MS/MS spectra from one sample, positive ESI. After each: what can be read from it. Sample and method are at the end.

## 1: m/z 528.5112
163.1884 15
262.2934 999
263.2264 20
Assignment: Ion formula probably C36H66NO+. Another ion of the same compound would help confirm this. Much of the strong signal is not assigned to this ion. Elutes at 56.3 min.

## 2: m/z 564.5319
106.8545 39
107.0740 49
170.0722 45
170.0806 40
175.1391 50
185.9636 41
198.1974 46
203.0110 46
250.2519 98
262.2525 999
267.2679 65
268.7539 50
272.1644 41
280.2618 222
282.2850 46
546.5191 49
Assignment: A weak lead: Cer 36:2;O2, C36H69NO3, [M+H]+. Elutes at 56.2 min.

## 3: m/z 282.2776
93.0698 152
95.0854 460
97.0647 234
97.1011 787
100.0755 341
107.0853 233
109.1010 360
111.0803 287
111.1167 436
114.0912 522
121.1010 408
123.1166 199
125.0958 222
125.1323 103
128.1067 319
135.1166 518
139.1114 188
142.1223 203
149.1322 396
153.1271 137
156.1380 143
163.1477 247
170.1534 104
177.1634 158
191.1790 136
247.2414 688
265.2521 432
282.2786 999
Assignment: A weak lead: FA 18:1 amide, C18H35NO, [M+H]+. Elutes at 55.3 min.

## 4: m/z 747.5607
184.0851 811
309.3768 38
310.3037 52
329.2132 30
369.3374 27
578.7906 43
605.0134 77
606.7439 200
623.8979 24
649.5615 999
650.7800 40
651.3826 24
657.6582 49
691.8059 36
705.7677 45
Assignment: Ion formula probably C40H80N2O8P+. Elutes at 56.0 min.

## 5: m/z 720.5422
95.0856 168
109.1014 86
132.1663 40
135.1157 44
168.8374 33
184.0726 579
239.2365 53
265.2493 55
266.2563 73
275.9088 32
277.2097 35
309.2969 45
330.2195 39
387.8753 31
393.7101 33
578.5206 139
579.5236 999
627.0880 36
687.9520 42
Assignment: Ion formula probably C39H77NO8P+. What was isolated is the M+2 isotope of that ion. Elutes at 55.4 min.

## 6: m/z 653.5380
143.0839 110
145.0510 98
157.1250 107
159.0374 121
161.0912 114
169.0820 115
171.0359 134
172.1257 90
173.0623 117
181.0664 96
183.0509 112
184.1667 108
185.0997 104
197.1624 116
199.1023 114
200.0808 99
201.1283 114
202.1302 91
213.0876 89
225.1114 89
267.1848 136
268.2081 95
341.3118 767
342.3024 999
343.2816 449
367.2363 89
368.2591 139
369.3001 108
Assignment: Ion formula probably C43H71O4+. What was isolated is the M+2 isotope of that ion. Elutes at 55.7 min.

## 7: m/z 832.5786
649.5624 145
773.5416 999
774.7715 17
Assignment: Ion formula probably C46H84NNaO8P+. This scan alone may not settle the call. Elutes at 55.2 min.

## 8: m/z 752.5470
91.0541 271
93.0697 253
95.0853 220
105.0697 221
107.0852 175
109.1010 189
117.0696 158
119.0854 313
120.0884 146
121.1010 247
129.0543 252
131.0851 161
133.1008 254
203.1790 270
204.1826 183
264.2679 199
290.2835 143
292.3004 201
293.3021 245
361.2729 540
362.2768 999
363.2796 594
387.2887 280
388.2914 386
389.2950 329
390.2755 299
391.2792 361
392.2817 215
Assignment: Ion formula probably C43H77NO7P+. What was isolated is the M+2 isotope of that ion. Elutes at 55.0 min.

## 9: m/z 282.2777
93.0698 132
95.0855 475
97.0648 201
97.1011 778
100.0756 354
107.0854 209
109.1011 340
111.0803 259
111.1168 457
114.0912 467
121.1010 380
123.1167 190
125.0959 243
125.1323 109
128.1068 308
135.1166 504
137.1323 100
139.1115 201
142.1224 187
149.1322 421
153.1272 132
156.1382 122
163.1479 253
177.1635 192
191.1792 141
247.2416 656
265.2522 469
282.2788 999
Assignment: A weak lead: FA 18:1 amide, C18H35NO, [M+H]+. Elutes at 56.3 min.

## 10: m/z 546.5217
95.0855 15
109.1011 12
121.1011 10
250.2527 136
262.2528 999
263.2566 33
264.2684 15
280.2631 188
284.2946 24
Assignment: A weak lead: Cer 36:2;O2, C36H69NO3, [M+H-H2O]+. Elutes at 56.1 min.

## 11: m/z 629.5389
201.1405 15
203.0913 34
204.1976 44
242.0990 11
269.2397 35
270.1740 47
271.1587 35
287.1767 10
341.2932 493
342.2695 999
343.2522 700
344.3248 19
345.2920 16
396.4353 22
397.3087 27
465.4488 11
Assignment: Ion formula probably C41H71O4+. What was isolated is the M+2 isotope of that ion. Elutes at 56.3 min.

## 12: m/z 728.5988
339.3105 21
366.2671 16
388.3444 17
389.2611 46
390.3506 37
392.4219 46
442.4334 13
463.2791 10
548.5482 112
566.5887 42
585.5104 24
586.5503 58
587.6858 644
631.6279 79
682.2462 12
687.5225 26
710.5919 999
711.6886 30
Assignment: A weak lead: HexCer 36:1;O2, C42H81NO8, [M+H]+. Elutes at 55.3 min.

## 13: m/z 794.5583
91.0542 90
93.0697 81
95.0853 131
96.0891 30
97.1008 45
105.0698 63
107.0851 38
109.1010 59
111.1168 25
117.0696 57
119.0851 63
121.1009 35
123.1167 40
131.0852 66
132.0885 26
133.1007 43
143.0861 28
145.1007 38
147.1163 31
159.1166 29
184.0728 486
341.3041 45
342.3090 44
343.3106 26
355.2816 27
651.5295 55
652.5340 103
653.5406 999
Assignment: Precursor loses C2H8NO4P to 653.5406. Low-mass fragments fit 95.0853 C7H11+, 93.0697 C7H9+, 91.0542 C7H7+. Elutes at 55.4 min.

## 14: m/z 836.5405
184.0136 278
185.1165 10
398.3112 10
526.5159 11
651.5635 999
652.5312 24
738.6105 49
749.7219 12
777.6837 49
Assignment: Ion formula probably C46H79NO10P+. This scan alone may not settle the call. Elutes at 56.1 min.

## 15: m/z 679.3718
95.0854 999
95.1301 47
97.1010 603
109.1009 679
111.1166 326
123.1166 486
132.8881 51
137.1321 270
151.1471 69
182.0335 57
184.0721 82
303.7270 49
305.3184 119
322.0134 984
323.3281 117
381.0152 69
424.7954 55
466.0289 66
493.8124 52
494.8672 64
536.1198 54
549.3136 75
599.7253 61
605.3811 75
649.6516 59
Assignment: Candidate ion formulas, none certain: C42H51N2O6+ (score 0.10, explains 74%). Low-mass fragments fit 109.1009 C8H13+, 97.1010 C7H13+, 95.0854 C7H11+. Elutes at 55.0 min.

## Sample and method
Organism: Mus musculus
Acquired on: LTQ Orbitrap Velos
Strain: C57BL/6J
Time: 4 days
Method: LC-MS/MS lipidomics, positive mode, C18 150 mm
Material: brain cortex
Treatment: wild-type West Nile virus
Extract: MPLEx chloroform/methanol, lipid phase
Study: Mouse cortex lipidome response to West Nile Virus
Tags: omics, lipidomics, WNV
Repository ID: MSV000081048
